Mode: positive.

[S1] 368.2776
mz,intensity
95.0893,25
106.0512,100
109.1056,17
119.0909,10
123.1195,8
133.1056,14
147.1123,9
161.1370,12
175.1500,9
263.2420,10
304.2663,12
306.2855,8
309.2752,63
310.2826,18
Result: The ion is C21H38NO4+. Much of the strong signal is not assigned to this ion. Elutes at 6.3 min.

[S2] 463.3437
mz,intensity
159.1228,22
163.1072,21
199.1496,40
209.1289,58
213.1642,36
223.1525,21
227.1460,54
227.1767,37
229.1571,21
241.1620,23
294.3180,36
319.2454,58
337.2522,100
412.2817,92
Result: By mass alone: 159.1228 C6H15N4O+. Elutes at 6.7 min.

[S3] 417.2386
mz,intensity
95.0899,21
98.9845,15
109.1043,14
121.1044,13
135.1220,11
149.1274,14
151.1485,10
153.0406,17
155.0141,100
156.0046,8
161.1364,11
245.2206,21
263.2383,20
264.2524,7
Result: Tentative composition C21H38O6P+. Elutes at 6.8 min.
Assigned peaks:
  m/z 263.2383 C18H31O+
  m/z 151.1485 C11H19+
  m/z 98.9845 H4O4P+

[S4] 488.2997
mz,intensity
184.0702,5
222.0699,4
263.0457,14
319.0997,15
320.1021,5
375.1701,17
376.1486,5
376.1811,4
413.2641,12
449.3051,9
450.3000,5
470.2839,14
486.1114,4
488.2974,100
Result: Tentative composition C29H44O4P+. What was isolated is the M+1 isotope of that ion. Elutes at 7.2 min.

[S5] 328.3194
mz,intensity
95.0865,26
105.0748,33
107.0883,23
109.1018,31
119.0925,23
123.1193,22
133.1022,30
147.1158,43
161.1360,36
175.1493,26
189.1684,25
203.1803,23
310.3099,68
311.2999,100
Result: Tentative composition C20H42NO2+. Much of the strong signal is not assigned to this ion. Elutes at 7.3 min.

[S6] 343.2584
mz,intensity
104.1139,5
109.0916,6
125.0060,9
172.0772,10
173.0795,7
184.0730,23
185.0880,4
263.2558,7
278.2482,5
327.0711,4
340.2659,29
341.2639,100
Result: Tentative composition C21H36NaO2+. Another ion of the same compound would help confirm this. Much of the strong signal is not assigned to this ion. Elutes at 8.2 min.

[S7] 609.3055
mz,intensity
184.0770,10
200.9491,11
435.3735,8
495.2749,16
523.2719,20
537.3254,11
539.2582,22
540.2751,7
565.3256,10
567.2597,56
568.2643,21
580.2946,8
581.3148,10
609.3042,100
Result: Neutral losses: CO to 581.3148, C3H6 to 567.2597. Elutes at 8.3 min.

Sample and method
Source given for the study: animalia
MS platform: maXis
Preparation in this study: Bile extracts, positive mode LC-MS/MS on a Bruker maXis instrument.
Material: bile
Method: positive mode LC-MS/MS, maXis
Title: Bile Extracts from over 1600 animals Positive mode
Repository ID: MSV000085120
